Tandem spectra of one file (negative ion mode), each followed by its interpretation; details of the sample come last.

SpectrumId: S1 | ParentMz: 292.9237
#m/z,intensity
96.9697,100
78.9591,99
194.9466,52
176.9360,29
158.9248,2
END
Likely inorganic or metal-containing ion. Confidence 0.80. Retention 561 s. Energy setting: 57.

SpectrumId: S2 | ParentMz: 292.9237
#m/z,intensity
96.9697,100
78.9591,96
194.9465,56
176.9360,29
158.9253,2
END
Likely inorganic or metal-containing ion. Confidence 0.80. Retention 553 s. Energy setting: 57.

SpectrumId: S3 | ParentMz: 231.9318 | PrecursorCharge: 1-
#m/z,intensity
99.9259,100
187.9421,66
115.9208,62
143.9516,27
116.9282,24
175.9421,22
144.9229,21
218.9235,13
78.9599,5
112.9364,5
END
Likely inorganic or metal-containing ion. Confidence 0.80. Retention 554 s. Energy setting: 57.

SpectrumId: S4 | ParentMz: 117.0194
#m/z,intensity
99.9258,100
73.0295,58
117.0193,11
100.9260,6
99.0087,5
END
[M-H]- of C4H6O4, probably Succinic acid, O=C(O)CCC(=O)O. The spectrum may be mixed. Retention 552 s. Energy setting: 57.

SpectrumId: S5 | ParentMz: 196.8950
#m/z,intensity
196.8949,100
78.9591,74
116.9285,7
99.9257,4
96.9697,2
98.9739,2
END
Likely inorganic or metal-containing ion. Confidence 0.80. Retention 552 s. Energy setting: 57.

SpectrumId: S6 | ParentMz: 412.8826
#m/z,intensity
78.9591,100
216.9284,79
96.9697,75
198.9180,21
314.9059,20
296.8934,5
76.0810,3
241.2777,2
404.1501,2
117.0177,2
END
Likely inorganic or metal-containing ion. Confidence 0.80. Retention 554 s. Energy setting: 57.

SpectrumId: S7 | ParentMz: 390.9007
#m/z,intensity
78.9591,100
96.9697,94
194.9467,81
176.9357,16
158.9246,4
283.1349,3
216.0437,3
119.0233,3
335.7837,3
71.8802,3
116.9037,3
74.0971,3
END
Likely inorganic or metal-containing ion. Confidence 0.80. Retention 558 s. Energy setting: 57.

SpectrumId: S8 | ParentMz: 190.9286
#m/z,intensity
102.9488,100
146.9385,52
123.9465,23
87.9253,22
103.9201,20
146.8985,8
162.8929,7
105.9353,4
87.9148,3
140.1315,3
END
Likely inorganic or metal-containing ion. Confidence 0.80. Retention 550 s. Energy setting: 57.

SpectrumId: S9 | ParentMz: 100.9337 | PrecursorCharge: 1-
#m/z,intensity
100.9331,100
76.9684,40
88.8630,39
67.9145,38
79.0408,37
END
Likely inorganic or metal-containing ion. Confidence 0.65. Retention 549 s. Energy setting: 57.

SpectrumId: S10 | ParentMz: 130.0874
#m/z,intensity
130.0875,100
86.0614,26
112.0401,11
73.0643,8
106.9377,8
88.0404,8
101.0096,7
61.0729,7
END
The ion is C6H12NO2-. A better scan would help confirm this. Retention 556 s. Energy setting: 57.

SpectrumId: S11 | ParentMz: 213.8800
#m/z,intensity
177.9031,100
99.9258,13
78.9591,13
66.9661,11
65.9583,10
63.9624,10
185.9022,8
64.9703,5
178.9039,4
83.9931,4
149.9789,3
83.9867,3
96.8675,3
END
Likely inorganic or metal-containing ion. Confidence 0.80. Retention 551 s. Energy setting: 57.

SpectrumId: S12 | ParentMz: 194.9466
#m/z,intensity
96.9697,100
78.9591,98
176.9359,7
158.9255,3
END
Likely inorganic or metal-containing ion. Confidence 0.80. Retention 561 s. Energy setting: 57.

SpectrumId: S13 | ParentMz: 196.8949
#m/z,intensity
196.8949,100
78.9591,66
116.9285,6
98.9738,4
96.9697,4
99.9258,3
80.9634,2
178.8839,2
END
Likely inorganic or metal-containing ion. Confidence 0.80. Retention 557 s. Energy setting: 57.

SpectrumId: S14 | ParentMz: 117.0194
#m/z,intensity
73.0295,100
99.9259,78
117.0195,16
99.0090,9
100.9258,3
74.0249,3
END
[M-H]- of C4H6O4, probably Succinic acid, O=C(O)CCC(=O)O. Confidence 0.75. Retention 557 s. Energy setting: 57.
Chance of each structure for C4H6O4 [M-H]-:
- Succinic acid, O=C(O)CCC(=O)O: 0.75
- none of these: 0.25
Peak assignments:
- 117.0195: precursor
- 99.0090: C4H3O3- (H2O lost)
- 73.0295: C3H5O2- (CO2 lost)

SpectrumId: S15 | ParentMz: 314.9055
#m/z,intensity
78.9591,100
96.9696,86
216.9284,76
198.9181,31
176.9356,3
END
Likely inorganic or metal-containing ion. Confidence 0.80. Retention 558 s. Energy setting: 57.

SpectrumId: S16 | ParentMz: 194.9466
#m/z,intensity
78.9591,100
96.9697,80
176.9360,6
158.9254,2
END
Likely inorganic or metal-containing ion. Confidence 0.80. Retention 552 s. Energy setting: 57.

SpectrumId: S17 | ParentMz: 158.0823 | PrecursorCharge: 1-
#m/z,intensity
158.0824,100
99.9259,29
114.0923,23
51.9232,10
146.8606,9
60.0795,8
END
Likely formula C7H13NO3 ([M-H]-, ion C7H12NO3-). Retention 548 s. Energy setting: 57.

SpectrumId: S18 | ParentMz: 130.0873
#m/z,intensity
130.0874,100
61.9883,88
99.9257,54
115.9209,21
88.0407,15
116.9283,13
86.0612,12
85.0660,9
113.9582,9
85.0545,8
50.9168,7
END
Tentative composition C6H12NO2-. Some main peaks are unassigned, so the spectrum may be mixed. The spectrum may be mixed. Retention 550 s. Energy setting: 57.

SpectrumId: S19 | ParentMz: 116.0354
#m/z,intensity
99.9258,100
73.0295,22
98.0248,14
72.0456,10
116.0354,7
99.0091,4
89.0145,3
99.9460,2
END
The ion is C4H6NO3-. Some main peaks are unassigned, so the spectrum may be mixed. The spectrum may be mixed. Retention 548 s. Energy setting: 57.

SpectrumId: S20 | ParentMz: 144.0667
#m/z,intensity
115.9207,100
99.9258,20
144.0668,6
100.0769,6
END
Tentative composition C6H10NO3-. Some main peaks are unassigned, so the spectrum may be mixed. Retention 551 s. Energy setting: 57.

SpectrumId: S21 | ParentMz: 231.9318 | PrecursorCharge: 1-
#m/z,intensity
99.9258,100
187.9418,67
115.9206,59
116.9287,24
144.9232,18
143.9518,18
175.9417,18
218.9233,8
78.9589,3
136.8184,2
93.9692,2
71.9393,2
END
Likely inorganic or metal-containing ion. Confidence 0.80. Retention 549 s. Energy setting: 57.

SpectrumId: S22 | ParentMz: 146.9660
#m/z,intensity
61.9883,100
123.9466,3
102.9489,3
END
Likely inorganic or metal-containing ion. A better scan would help confirm this. Confidence 0.78. Retention 549 s. Energy setting: 57.

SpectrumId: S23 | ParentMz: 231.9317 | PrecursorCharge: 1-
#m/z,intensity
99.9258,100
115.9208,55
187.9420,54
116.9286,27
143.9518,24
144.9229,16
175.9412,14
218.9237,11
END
Likely inorganic or metal-containing ion. Confidence 0.80. Retention 559 s. Energy setting: 57.

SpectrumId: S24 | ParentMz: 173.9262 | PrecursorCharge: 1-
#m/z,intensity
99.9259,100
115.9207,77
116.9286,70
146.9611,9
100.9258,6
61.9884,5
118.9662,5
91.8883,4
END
Likely inorganic or metal-containing ion. Confidence 0.80. Retention 548 s. Energy setting: 57.

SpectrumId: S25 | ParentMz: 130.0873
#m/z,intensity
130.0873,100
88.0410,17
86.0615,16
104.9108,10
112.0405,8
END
Likely formula C6H13NO2 ([M-H]-, ion C6H12NO2-). Confidence 0.82. Retention 561 s. Energy setting: 57.
Peak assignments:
- 130.0873: precursor
- 88.0410: C3H6NO2- (C3H6 lost)
- 86.0615: C4H8NO- (C2H4O lost)

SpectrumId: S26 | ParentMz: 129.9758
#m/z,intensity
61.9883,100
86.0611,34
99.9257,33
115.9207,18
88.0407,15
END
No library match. No formula scored well. The spectrum may be mixed. Retention 551 s. Energy setting: 57.

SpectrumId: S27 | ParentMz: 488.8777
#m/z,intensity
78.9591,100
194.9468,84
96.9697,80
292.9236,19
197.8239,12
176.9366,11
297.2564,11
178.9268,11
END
Likely inorganic or metal-containing ion. Confidence 0.80. Retention 559 s. Energy setting: 57.

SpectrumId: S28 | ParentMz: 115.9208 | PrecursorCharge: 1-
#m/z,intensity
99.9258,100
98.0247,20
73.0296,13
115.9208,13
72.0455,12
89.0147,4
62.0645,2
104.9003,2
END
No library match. No formula scored well. Retention 551 s. Energy setting: 57.

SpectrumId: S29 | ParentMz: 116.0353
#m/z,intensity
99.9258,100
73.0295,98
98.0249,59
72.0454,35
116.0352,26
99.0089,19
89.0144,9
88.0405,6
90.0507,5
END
The ion is C4H6NO3-. Confidence 1.00. Retention 554 s. Energy setting: 57.
Peak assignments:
- 116.0352: precursor
- 99.0089: C4H3O3- (NH3 lost)
- 98.0249: C4H4NO2- (H2O lost)
- 88.0405: C3H6NO2- (CO lost)
- 73.0295: C3H5O2- (HNCO lost)
- 72.0454: C3H6NO- (CO2 lost)

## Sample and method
Organism listed for the study: Eggerthella lenta
Mass spectrometer: Thermo Q Exactive HF hybrid Orbitrap
Sample metadata: chromatography: HILIC; ACQUITY UPLC BEH Amide (150 x 2.1mm,1.7um); strain: c; time: 44
Data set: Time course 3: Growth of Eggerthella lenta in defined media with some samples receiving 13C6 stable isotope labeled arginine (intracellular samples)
